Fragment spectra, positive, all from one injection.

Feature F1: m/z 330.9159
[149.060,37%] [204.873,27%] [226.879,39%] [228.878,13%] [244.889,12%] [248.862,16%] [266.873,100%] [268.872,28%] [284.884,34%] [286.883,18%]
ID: Likely inorganic or metal-containing ion. Confidence 0.80. Elutes at 8.4 min.

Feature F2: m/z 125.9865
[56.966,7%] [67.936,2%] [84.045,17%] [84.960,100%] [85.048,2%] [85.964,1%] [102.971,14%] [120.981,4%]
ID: Reads as calcium adduct ion (CaC3H4NO2+). Confidence 0.65. Elutes at 8.4 min.

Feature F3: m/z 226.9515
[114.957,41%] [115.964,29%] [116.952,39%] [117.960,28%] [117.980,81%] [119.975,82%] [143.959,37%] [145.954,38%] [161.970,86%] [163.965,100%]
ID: Likely inorganic or metal-containing ion. Confidence 0.80. Elutes at 8.3 min.

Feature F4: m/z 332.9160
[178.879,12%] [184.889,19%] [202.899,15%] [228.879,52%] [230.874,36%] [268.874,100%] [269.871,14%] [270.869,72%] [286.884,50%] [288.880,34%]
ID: Likely inorganic or metal-containing ion. Confidence 0.80. Elutes at 8.3 min.

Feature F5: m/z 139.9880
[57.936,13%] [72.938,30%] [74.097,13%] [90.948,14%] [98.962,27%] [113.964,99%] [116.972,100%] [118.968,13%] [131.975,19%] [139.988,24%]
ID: Likely inorganic or metal-containing ion. Confidence 0.80. Elutes at 8.4 min.

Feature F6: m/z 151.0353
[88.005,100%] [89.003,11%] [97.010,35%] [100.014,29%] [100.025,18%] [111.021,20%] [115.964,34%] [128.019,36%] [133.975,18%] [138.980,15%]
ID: Reads as magnesium adduct ion (MgC5H7N2O2+). This scan alone may not settle the call. Confidence 0.77. Elutes at 8.3 min.

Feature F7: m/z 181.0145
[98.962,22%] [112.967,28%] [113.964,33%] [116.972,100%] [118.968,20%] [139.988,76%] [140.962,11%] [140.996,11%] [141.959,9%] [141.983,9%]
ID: Likely inorganic or metal-containing ion. Confidence 0.80. Elutes at 8.3 min.

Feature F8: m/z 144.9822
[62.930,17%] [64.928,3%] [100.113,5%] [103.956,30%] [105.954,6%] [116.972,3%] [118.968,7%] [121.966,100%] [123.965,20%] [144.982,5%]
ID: Likely inorganic or metal-containing ion. Confidence 0.80. Elutes at 8.3 min.

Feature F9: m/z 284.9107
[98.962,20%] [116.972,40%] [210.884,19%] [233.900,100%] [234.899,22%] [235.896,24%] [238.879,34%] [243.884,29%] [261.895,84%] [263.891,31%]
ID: Likely inorganic or metal-containing ion. Confidence 0.80. Elutes at 8.3 min.

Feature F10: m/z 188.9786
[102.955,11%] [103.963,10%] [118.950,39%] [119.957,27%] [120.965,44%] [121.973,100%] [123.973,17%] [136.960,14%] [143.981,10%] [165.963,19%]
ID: Likely inorganic or metal-containing ion. Confidence 0.80. Elutes at 8.3 min.

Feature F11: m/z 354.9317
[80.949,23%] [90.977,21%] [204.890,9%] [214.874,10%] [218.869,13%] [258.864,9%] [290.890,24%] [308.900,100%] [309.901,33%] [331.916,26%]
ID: Likely inorganic or metal-containing ion. Confidence 0.80. Elutes at 8.4 min.

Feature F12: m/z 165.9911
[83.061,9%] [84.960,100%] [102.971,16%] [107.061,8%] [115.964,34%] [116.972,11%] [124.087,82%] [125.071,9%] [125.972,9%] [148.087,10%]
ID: Likely inorganic or metal-containing ion. This scan alone may not settle the call. Confidence 0.78. Elutes at 8.3 min.

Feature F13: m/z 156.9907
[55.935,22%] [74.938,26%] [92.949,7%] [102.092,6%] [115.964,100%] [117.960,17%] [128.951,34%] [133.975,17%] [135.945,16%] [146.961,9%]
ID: Likely inorganic or metal-containing ion. Confidence 0.80. Elutes at 8.3 min.

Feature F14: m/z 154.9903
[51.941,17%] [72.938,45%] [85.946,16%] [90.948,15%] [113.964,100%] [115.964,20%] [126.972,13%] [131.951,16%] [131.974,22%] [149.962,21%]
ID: Likely inorganic or metal-containing ion. Confidence 0.80. Elutes at 8.4 min.

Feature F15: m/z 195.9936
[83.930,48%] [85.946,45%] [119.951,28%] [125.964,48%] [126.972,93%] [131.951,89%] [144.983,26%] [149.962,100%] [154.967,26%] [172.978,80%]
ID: Likely inorganic or metal-containing ion. Confidence 0.80. Elutes at 8.3 min.

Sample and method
Study organism: Homo sapiens
Instrument: Q Exactive
Study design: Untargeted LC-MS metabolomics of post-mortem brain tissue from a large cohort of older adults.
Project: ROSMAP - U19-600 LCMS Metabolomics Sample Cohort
Tags: brain
MassIVE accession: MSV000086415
